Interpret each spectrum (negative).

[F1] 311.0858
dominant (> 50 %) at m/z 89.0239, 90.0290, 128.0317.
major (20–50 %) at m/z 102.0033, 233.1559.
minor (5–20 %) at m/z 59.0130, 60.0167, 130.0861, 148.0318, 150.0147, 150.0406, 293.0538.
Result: Low-mass fragments fit 89.0239 C3H5O3-, 59.0130 C2H3O2-. RT 4.7 min.

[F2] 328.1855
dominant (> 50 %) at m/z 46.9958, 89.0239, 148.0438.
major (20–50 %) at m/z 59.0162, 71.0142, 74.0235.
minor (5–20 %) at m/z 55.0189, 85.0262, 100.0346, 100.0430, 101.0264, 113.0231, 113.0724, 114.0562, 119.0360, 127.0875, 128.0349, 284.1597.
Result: Low-mass fragments fit 128.0349 C5H6NO3-, 114.0562 C5H8NO2-, 113.0724 C5H9N2O-, 89.0239 C3H5O3-, 74.0235 C2H4NO2-, 71.0142 C3H3O2-, 55.0189 C3H3O-. RT 4.7 min.

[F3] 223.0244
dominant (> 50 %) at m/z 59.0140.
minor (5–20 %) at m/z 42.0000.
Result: Likely formula C10H8O6 ([M-H]-, ion C10H7O6-). (p = 0.82). RT 4.7 min.
Ranked candidates for C10H8O6 [M-H]-: 9% 3-acetyloxyphthalic acid, CC(=O)Oc1cccc(C(=O)O)c1C(=O)O; 5% 5-acetyloxybenzene-1,3-dicarboxylic acid, CC(=O)Oc1cc(C(=O)O)cc(C(=O)O)c1; 3% 4-acetyloxyphthalic acid, CC(=O)Oc1ccc(C(=O)O)c(C(=O)O)c1; 83% other
Assigned peaks: 59.0140: C2H3O2- (loss of C8H4O4)

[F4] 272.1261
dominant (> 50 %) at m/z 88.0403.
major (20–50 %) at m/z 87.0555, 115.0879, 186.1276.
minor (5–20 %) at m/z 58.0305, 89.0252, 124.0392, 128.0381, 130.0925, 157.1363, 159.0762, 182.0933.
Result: Tentatively CC(=O)NC(C)C(=O)NC(C)C(=O)NC(C)C(=O)O or a related isomer (C11H19N3O5, [M-H]-). (p = 0.62). RT 4.7 min.
Ranked candidates for C11H19N3O5 [M-H]-: 62% CC(=O)NC(C)C(=O)NC(C)C(=O)NC(C)C(=O)O; 38% other
Assigned peaks: 58.0305: C2H4NO-; 87.0555: C3H7N2O- (loss of C8H11NO4); 88.0403: C3H6NO2- (loss of C8H12N2O3); 89.0252: C3H5O3- (loss of C8H13N3O2); 115.0879: C5H11N2O- (loss of C6H7NO4); 124.0392: C6H6NO2- (loss of C5H12N2O3); 159.0762: C6H11N2O3- (loss of C5H7NO2); 182.0933: C8H12N3O2- (loss of C3H6O3)

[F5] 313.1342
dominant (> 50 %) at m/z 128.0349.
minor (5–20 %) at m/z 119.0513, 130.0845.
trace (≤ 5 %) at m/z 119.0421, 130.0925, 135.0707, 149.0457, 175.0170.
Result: Formula candidates: C13H21N4O3S- (score 0.18, explains 92%). Low-mass fragments fit 128.0349 C5H6NO3-. RT 4.7 min.

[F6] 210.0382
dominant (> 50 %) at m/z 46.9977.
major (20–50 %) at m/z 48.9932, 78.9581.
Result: Best ion formula, uncertain: C7H9NNaO5-. This ion alone may not settle the call. Some main peaks are unassigned, so the spectrum may be mixed. RT 4.7 min.

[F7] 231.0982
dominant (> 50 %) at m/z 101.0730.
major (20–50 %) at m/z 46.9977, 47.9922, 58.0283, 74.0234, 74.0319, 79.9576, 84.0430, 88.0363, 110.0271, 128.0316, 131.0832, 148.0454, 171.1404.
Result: Low-mass fragments fit 101.0730 C4H9N2O-, 74.0234 C2H4NO2-. The spectrum may be mixed. RT 4.7 min.

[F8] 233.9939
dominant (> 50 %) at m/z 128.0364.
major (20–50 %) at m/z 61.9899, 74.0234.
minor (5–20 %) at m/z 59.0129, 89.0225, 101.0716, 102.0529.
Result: No confident match or formula. RT 4.7 min.

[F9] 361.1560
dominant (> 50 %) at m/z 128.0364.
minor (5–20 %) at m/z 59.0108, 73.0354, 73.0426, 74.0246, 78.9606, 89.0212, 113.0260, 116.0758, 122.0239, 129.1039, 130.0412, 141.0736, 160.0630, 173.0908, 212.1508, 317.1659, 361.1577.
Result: Losses from the precursor: CO2 to 317.1659. Low-mass fragments fit 129.1039 C6H13N2O-, 74.0246 C2H4NO2-. RT 4.7 min.

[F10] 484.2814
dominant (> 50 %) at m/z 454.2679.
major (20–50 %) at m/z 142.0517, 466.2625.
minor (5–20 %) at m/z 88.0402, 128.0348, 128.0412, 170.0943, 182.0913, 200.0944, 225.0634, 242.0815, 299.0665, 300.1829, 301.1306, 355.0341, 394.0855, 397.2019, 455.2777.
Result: Formula candidates: C27H38N3O5- (score 0.49, explains 73%). Losses from the precursor: CH2O to 454.2679. Low-mass fragments fit 128.0348 C5H6NO3-, 88.0402 C3H6NO2-. RT 4.7 min.

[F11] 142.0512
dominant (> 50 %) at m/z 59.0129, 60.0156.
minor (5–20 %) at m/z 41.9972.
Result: Composition C6H8NO3-; not identified further. A better scan would help confirm this. Some main peaks are unassigned, so the spectrum may be mixed. RT 4.7 min.

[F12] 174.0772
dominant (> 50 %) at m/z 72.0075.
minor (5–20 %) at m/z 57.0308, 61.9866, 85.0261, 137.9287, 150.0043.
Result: Best ion formula, uncertain: C7H12NO4-. A better scan would help confirm this. Some main peaks are unassigned, so the spectrum may be mixed. RT 4.7 min.

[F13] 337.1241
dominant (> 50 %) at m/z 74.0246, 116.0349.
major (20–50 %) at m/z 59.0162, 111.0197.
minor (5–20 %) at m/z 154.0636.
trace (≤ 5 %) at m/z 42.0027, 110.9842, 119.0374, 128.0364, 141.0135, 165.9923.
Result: Low-mass fragments fit 116.0349 C4H6NO3-, 74.0246 C2H4NO2-. RT 4.7 min.

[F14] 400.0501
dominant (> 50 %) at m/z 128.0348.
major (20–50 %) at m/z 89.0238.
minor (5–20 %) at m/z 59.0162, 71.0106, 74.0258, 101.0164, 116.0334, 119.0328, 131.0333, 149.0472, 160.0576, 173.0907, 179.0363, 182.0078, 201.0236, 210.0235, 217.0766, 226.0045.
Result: Low-mass fragments fit 128.0348 C5H6NO3-, 89.0238 C3H5O3-, 74.0258 C2H4NO2-. The spectrum may be mixed. RT 4.7 min.

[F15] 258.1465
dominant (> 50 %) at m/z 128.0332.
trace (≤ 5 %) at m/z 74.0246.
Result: Best ion formula, uncertain: C11H20N3O4-. Some main peaks are unassigned, so the spectrum may be mixed. The spectrum may be mixed. RT 4.7 min.

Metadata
Organism: Homo sapiens
Instrument: ABI Sciex 6600 TripleTOF
Study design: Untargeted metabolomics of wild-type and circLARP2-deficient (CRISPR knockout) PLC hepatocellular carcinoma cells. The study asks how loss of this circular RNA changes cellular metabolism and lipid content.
Genotype: wild type
Strain: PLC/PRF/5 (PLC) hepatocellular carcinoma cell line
Material: Cultured cells
This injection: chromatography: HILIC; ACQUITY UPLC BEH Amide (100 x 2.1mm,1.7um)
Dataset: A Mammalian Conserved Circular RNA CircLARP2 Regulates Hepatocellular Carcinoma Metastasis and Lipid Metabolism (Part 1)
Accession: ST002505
